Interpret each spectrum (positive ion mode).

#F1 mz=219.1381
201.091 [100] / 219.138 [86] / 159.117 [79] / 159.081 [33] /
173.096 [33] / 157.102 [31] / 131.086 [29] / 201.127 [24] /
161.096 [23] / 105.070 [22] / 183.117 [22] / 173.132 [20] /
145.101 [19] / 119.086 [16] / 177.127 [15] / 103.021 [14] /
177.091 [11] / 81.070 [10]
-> Composition C14H19O2+; not identified further. tR 7.1 min.
Fragment ions: 219.138 C14H19O2+ precursor; 201.127 C14H17O+ (loss of H2O); 183.117 C14H15+ (loss of 2 H2O); 177.127 C12H17O+ (loss of C2H2O); 177.091 C11H13O2+ (loss of C3H6); 173.132 C13H17+ (loss of CH2O2); 173.096 C12H13O+ (loss of C2H6O); 161.096 C11H13O+ (loss of C3H6O); 159.117 C12H15+ (loss of C2H4O2); 159.081 C11H11O+ (loss of C3H8O); 157.102 C12H13+ (loss of C2H6O2); 145.101 C11H13+ (loss of C3H6O2); 131.086 C10H11+ (loss of C4H8O2); 119.086 C9H11+; 105.070 C8H9+; 81.070 C6H9+

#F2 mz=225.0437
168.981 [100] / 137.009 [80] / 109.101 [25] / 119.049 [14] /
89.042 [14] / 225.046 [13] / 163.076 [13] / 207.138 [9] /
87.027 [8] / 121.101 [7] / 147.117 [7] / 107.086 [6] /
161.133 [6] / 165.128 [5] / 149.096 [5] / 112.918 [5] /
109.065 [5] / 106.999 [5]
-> Mass differences fit C4H8 to 168.981. Formula candidates: C8H9N4O2S+ (49% of fragment height). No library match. tR 6.9 min.

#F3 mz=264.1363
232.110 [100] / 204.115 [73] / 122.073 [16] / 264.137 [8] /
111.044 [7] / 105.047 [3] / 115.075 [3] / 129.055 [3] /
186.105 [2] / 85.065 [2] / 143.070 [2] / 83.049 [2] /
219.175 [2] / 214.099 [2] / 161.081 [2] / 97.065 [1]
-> Ion formula probably C12H23ClNO3+. tR 7.2 min.
Fragment ions: 264.137 C12H23ClNO3+ precursor; 232.110 C11H19ClNO2+ (loss of CH4O); 204.115 C10H19ClNO+ (loss of C2H4O2); 122.073 C5H13ClN+; 111.044 C6H7O2+

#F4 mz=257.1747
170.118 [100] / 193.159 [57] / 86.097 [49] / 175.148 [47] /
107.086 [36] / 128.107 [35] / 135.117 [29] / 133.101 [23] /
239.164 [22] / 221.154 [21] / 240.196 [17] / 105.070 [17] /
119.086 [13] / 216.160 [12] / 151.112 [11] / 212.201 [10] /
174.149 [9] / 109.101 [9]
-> Mass differences fit H2O to 239.164, 2 H2O to 221.154, CH2O2 + H2O to 193.159. Fragments with one fitting formula: 135.117 C10H15+, 109.101 C8H13+, 107.086 C8H11+, 86.097 C5H12N+. Often a marker: 86.097 (leucine or isoleucine immonium); isomers are possible. No formula scored well. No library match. tR 7.0 min.

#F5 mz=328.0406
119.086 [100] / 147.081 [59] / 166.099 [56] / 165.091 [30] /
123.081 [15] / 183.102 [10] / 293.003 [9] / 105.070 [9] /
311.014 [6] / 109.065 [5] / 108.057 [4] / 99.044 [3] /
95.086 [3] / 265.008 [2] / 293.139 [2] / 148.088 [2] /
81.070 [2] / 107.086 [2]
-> Formula candidates: C14H15ClNO4S+ (98% of fragment height). The first would be C14H14ClNO4S as [M+H]+. Under C14H15ClNO4S+: main product ions: 311.014 C14H12ClO4S+, 293.003 C14H10ClO3S+, 165.091 C10H13O2+, 147.081 C10H11O+, 123.081 C8H11O+, 119.086 C9H11+, 109.065 C7H9O+, 105.070 C8H9+. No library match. tR 7.1 min.

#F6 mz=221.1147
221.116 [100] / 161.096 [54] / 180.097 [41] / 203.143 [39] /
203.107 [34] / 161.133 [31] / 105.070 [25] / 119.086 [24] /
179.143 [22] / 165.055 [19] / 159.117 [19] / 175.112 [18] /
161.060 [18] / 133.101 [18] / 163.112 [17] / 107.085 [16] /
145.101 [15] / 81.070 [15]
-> Ion formula probably C11H18NaO3+. Another ion of the same compound would help confirm this. tR 6.7 min.
Fragment ions: 221.116 C11H18NaO3+ precursor; 163.112 C11H15O+ (loss of H3NaO2); 161.096 C11H13O+ (loss of H5NaO2); 145.101 C11H13+ (loss of H5NaO3); 133.101 C10H13+ (loss of CH5NaO3); 119.086 C9H11+; 107.085 C8H11+; 105.070 C8H9+; 81.070 C6H9+

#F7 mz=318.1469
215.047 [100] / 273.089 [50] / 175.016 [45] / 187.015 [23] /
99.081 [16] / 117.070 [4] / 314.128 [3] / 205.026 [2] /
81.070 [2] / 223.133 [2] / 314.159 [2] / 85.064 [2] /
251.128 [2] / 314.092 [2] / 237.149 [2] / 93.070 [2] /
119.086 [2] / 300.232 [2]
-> Mass differences fit C2H7N to 273.089. Fragments with one fitting formula: 99.081 C6H11O+. Formula candidates: C14H25NO5P+ (87% of fragment height). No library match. tR 7.2 min.

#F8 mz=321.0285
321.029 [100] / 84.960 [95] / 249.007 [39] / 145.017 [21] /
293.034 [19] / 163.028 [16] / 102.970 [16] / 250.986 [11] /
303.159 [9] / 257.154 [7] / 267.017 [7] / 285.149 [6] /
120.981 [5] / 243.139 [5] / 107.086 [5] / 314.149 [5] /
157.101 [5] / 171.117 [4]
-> Mass differences fit CO to 293.034. Fragments with one fitting formula: 107.086 C8H11+. No formula scored well. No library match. tR 6.7 min.

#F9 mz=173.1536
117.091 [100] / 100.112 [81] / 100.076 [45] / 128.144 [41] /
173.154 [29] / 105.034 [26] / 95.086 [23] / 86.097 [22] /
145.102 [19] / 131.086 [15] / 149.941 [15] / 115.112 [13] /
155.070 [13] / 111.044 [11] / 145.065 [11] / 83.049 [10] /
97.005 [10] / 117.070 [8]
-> Mass differences fit C4H8 to 117.091. Fragments with one fitting formula: 128.144 C8H18N+, 117.091 C6H13O2+, 115.112 C7H15O+, 100.112 C6H14N+, 100.076 C5H10NO+. No formula scored well. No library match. tR 7.0 min.

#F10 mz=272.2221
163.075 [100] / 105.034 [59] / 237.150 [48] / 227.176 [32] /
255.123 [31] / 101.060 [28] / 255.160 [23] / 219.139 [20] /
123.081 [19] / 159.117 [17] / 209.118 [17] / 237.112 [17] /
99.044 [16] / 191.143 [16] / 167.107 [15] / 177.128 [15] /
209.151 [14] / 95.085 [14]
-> Ion formula probably C15H30NO3+. tR 6.9 min.

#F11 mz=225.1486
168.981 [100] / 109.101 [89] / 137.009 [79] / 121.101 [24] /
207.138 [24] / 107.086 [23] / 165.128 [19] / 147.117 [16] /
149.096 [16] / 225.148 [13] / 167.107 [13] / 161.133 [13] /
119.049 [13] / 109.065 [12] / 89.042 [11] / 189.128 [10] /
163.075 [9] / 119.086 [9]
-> C13H21O3+; most likely C13H20O3 as [M+H]+. No structure assigned. tR 6.9 min.
Fragment ions: 225.148 C13H21O3+ precursor; 207.138 C13H19O2+ (loss of H2O); 189.128 C13H17O+ (loss of 2 H2O); 167.107 C10H15O2+ (loss of C3H6O); 165.128 C11H17O+ (loss of C2H4O2); 163.075 C10H11O2+ (loss of C3H10O); 161.133 C12H17+ (loss of CH2O2 + H2O); 149.096 C10H13O+ (loss of C3H8O2); 147.117 C11H15+ (loss of C2H6O3); 121.101 C9H13+; 119.086 C9H11+; 119.049 C8H7O+; 109.101 C8H13+; 109.065 C7H9O+; 107.086 C8H11+

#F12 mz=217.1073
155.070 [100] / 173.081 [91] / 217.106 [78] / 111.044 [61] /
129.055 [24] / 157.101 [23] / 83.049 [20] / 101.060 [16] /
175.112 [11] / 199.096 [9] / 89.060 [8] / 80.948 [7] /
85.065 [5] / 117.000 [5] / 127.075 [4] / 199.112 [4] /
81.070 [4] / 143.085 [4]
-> [M+H]+ of C10H16O5; a weak lead is Lactone G (AA-DEG), O=C1CCCCC(=O)OCCOCCO1 or something close to it. tR 6.8 min.
Fragment ions: 217.106 C10H17O5+ precursor; 199.096 C10H15O4+ (loss of H2O); 173.081 C8H13O4+ (loss of C2H4O); 155.070 C8H11O3+ (loss of C2H6O2); 129.055 C6H9O3+ (loss of C4H8O2); 127.075 C7H11O2+ (loss of C3H6O3); 111.044 C6H7O2+; 101.060 C5H9O2+; 89.060 C4H9O2+; 85.065 C5H9O+; 83.049 C5H7O+; 81.070 C6H9+
Chance of each structure for C10H16O5 [M+H]+: 0.42 Lactone G (AA-DEG), O=C1CCCCC(=O)OCCOCCO1; 0.58 not listed

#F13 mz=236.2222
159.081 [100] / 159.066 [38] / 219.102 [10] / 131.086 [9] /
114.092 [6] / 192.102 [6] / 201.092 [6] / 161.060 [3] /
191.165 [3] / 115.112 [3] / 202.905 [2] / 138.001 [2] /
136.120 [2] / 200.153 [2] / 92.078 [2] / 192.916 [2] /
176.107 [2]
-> No formula scored well. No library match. tR 7.1 min.

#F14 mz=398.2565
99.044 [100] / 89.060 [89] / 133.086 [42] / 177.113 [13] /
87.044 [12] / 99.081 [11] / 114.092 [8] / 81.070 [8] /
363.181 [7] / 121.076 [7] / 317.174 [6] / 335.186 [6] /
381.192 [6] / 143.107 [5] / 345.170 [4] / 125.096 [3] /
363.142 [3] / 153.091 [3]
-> Fragments with one fitting formula: 133.086 C6H13O3+, 114.092 C6H12NO+, 99.081 C6H11O+, 99.044 C5H7O2+, 89.060 C4H9O2+, 87.044 C4H7O2+, 81.070 C6H9+. Often a marker: 133.086 (polyethylene glycol unit), 89.060 (polyethylene glycol unit); isomers are possible. No formula scored well. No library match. tR 7.1 min.

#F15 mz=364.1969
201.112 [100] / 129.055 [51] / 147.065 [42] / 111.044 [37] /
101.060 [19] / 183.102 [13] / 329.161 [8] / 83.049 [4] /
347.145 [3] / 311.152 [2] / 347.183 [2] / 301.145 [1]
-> Tentatively 6-[4-(5-carboxypentanoyloxy)butoxy]-6-oxohexanoic acid, O=C(O)CCCCC(=O)OCCCCOC(=O)CCCCC(=O)O (C16H26O8, [M+NH4]+). Class: Carboxylic acids and derivatives. tR 6.7 min.
Fragment ions: 201.112 C10H17O4+; 183.102 C10H15O3+; 147.065 C6H11O4+; 129.055 C6H9O3+; 111.044 C6H7O2+; 101.060 C5H9O2+
Chance of each structure for C16H26O8 [M+NH4]+: 0.63 6-[4-(5-carboxypentanoyloxy)butoxy]-6-oxohexanoic acid, O=C(O)CCCCC(=O)OCCCCOC(=O)CCCCC(=O)O; 0.15 6-[3-(5-carboxypentanoyloxy)butoxy]-6-oxohexanoic acid, CC(CCOC(=O)CCCCC(=O)O)OC(=O)CCCCC(=O)O; 0.22 not listed

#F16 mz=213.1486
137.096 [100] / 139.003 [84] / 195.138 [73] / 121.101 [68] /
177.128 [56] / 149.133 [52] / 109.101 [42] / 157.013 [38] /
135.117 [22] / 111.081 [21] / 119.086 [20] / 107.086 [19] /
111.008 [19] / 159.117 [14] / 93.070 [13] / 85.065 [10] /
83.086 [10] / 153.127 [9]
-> C12H21O3+; most likely C12H20O3 as [M+H]+. No structure assigned. tR 7.0 min.
Fragment ions: 195.138 C12H19O2+ (loss of H2O); 177.128 C12H17O+ (loss of 2 H2O); 159.117 C12H15+ (loss of 3 H2O); 153.127 C10H17O+ (loss of C2H4O2); 149.133 C11H17+ (loss of CH2O2 + H2O); 137.096 C9H13O+ (loss of C3H8O2); 135.117 C10H15+ (loss of C2H6O3); 121.101 C9H13+ (loss of C3H8O3); 119.086 C9H11+ (loss of C3H10O3); 111.081 C7H11O+; 109.101 C8H13+; 107.086 C8H11+; 93.070 C7H9+; 85.065 C5H9O+; 83.086 C6H11+

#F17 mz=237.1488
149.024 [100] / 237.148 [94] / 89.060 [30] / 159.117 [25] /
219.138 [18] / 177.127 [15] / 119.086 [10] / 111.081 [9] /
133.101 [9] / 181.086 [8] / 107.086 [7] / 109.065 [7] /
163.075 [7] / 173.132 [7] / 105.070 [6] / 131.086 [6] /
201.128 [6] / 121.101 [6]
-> C14H21O3+; most likely C14H20O3 as [M+H]+. No structure assigned. tR 6.7 min.

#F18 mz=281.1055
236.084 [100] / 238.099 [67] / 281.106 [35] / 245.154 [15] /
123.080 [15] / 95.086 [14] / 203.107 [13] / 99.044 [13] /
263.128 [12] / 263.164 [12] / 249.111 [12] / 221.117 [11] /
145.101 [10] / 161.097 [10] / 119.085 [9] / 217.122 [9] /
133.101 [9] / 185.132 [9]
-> Ion formula probably C14H18ClN2O2+. tR 6.7 min.
Fragment ions: 281.106 C14H18ClN2O2+ precursor; 238.099 C13H17ClNO+ (loss of HNCO); 236.084 C13H15ClNO+ (loss of CH3NO); 217.122 C14H17O2+ (loss of HClN2); 203.107 C13H15O2+ (loss of CH3ClN2); 185.132 C14H17+ (loss of HClN2O2); 161.097 C11H13O+; 145.101 C11H13+; 133.101 C10H13+; 123.080 C8H11O+; 119.085 C9H11+; 99.044 C5H7O2+; 95.086 C7H11+

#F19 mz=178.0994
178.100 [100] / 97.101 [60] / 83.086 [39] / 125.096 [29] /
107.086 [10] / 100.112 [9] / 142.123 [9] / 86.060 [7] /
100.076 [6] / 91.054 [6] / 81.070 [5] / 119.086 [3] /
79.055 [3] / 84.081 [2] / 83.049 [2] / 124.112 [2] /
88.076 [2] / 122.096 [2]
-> Tentatively 8-chlorooctanamide, NC(=O)CCCCCCCCl (C8H16ClNO, [M+H]+). Class: Fatty Acyls. tR 6.7 min.
Fragment ions: 178.100 C8H17ClNO+ precursor; 142.123 C8H16NO+ (loss of HCl); 100.112 C6H14N+ (loss of C2H3ClO); 100.076 C5H10NO+ (loss of C3H7Cl); 97.101 C7H13+ (loss of CH4ClNO); 86.060 C4H8NO+ (loss of C4H9Cl); 83.086 C6H11+ (loss of C2H6ClNO); 81.070 C6H9+ (loss of C2H8ClNO); 79.055 C6H7+ (loss of C2H10ClNO)
Chance of each structure for C8H16ClNO [M+H]+: 0.64 8-chlorooctanamide, NC(=O)CCCCCCCCl; 0.36 not listed

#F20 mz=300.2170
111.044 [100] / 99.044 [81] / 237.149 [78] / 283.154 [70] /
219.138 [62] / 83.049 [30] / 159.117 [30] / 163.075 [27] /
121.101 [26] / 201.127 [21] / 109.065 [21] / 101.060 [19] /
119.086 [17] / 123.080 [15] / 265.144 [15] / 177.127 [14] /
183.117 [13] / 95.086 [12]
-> C16H30NO4+; most likely C16H26O4 as [M+NH4]+. No structure assigned. tR 7.1 min.
Fragment ions: 237.149 C14H21O3+ (loss of C2H9NO); 219.138 C14H19O2+ (loss of C2H11NO2); 201.127 C14H17O+ (loss of C2H13NO3); 183.117 C14H15+; 163.075 C10H11O2+; 159.117 C12H15+; 123.080 C8H11O+; 121.101 C9H13+; 119.086 C9H11+; 111.044 C6H7O2+; 109.065 C7H9O+; 101.060 C5H9O2+; 99.044 C5H7O2+; 95.086 C7H11+; 83.049 C5H7O+

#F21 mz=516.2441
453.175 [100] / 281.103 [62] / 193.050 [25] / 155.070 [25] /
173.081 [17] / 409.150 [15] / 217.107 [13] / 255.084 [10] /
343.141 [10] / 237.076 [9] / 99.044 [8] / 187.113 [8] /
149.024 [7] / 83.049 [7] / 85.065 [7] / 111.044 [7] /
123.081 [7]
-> C24H38NO11+; most likely C24H34O11 as [M+NH4]+. No structure assigned. tR 6.9 min.
Fragment ions: 453.175 C22H29O10+ (loss of C2H9NO); 281.103 C14H17O6+; 237.076 C12H13O5+; 217.107 C10H17O5+; 193.050 C10H9O4+; 187.113 C13H15O+; 173.081 C8H13O4+; 155.070 C8H11O3+; 149.024 C8H5O3+; 123.081 C8H11O+; 111.044 C6H7O2+; 99.044 C5H7O2+; 85.065 C5H9O+; 83.049 C5H7O+

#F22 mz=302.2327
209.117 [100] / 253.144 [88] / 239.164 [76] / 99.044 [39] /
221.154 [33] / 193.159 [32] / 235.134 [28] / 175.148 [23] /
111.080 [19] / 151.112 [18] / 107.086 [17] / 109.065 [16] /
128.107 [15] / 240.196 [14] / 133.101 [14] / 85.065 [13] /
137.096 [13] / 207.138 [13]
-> Ion formula probably C16H32NO4+. This scan alone may not settle the call. tR 7.0 min.
Fragment ions: 240.196 C14H26NO2+ (loss of C2H6O2); 239.164 C14H23O3+ (loss of C2H9NO); 221.154 C14H21O2+ (loss of C2H11NO2); 207.138 C13H19O2+ (loss of C3H13NO2); 193.159 C13H21O+; 175.148 C13H19+; 151.112 C10H15O+; 137.096 C9H13O+; 133.101 C10H13+; 128.107 C7H14NO+; 111.080 C7H11O+; 109.065 C7H9O+; 107.086 C8H11+; 99.044 C5H7O2+; 85.065 C5H9O+

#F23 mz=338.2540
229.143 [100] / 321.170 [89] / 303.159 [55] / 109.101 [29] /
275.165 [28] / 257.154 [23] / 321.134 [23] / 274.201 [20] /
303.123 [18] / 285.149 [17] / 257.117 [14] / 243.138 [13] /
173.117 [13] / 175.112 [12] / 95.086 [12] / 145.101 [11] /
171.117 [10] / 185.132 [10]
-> Fragments with one fitting formula: 109.101 C8H13+, 95.086 C7H11+. No formula scored well. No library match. tR 6.7 min.

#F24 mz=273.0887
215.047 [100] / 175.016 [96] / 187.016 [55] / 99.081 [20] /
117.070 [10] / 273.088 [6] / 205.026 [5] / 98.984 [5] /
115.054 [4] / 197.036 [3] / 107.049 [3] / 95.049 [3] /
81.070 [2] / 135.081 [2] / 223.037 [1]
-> Ion formula probably C12H18O5P+. tR 7.2 min.
Fragment ions: 273.088 C12H18O5P+ precursor; 215.047 C9H12O4P+ (loss of C3H6O); 205.026 C7H10O5P+ (loss of C5H8); 187.016 C7H8O4P+ (loss of C5H10O); 175.016 C6H8O4P+ (loss of C6H10O); 117.070 C9H9+; 115.054 C9H7+; 99.081 C6H11O+; 98.984 H4O4P+

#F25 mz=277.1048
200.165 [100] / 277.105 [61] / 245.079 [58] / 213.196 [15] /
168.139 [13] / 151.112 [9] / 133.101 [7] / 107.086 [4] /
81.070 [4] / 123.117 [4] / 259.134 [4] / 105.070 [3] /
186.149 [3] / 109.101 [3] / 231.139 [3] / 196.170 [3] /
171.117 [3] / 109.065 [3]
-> Composition C13H18NaO5+; not identified further. Another ion of the same compound would help confirm this. tR 6.9 min.

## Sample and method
Source given for the study: environmental samples
Instrument: Q Exactive
Run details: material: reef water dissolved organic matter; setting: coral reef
Title: Moorea2021 Diel PearlJam Recharge
MassIVE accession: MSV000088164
